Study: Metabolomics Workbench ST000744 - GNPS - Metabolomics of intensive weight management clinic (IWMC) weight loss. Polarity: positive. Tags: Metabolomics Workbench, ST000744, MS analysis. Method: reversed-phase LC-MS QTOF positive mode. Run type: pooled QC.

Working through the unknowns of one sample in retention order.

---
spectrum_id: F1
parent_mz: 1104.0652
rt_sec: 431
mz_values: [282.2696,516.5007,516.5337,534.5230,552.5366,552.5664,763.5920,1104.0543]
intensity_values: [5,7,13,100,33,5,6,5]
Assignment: Ion formula probably C70H139N2O6+. Some main peaks are unassigned, so the spectrum may be mixed.

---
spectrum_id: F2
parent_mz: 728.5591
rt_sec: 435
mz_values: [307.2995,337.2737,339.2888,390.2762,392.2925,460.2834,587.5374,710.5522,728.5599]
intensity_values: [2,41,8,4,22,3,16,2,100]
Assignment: Tentatively the lipid PE O-36:3 (C41H78NO7P, [M+H]+). (p = 0.52).
Fragment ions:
- 728.5599 = C41H79NO7P+ (precursor)
- 710.5522 = C41H77NO6P+
- 587.5374 = C39H71O3+
- 460.2834 = C23H43NO6P+
- 339.2888 = C21H39O3+
- 337.2737 = C21H37O3+
- 307.2995 = C21H39O+

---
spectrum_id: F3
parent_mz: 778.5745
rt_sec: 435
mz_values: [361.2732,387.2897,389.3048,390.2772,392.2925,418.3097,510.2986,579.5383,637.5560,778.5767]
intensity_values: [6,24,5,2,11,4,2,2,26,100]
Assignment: Tentatively the lipid PE O-40:6 (C45H80NO7P, [M+H]+). (p = 0.55).
Fragment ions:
- 778.5767 = C45H81NO7P+ (precursor)
- 637.5560 = C43H73O3+
- 510.2986 = C27H45NO6P+
- 389.3048 = C25H41O3+
- 387.2897 = C25H39O3+
- 361.2732 = C23H37O3+

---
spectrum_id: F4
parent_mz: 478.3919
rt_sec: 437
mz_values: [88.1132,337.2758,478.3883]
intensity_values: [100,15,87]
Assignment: Ion formula probably C29H52NO4+. This scan alone may not settle the call.

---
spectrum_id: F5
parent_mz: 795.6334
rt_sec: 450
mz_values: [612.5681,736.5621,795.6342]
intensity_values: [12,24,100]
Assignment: Likely formula C44H89N2O6P ([M+Na]+, ion C44H89N2NaO6P+). Likely class: Sphingolipids. (p = 0.95).
Fragment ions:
- 795.6342 = C44H89N2NaO6P+ (precursor)
- 736.5621 = C41H80NNaO6P+

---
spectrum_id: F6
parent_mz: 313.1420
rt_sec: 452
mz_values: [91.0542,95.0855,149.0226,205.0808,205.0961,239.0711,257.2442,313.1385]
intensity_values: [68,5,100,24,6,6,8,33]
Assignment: Likely Benzyl butyl phthalate, CCCCOC(=O)c1ccccc1C(=O)OCc1ccccc1 or a close isomer (C19H20O4, [M+H]+). Likely class: Benzene and substituted derivatives. (p = 0.81).
Ranked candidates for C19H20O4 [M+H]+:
- 0.45 Benzyl butyl phthalate, CCCCOC(=O)c1ccccc1C(=O)OCc1ccccc1
- 0.55 something else
Fragment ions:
- 239.0711 = C15H11O3+
- 149.0226 = C8H5O3+
- 95.0855 = C7H11+
- 91.0542 = C7H7+

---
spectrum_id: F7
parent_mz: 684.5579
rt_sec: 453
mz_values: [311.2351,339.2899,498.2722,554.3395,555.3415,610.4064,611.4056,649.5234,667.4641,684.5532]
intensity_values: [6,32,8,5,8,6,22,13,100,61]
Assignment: Composition C43H74NO5+; not identified further. Some main peaks are unassigned, so the spectrum may be mixed.

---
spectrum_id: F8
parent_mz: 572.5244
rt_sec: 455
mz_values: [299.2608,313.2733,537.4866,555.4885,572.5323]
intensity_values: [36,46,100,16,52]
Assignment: Mass differences fit H2O + NH3 to 537.4866. Formula candidates: C34H70NO5+ (79% of fragment height). The first would be C34H66O5 as [M+NH4]+. Under C34H70NO5+: main product ions: 537.4866 C34H65O4+, 313.2733 C19H37O3+. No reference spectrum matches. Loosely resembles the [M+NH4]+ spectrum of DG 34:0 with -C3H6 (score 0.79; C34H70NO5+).
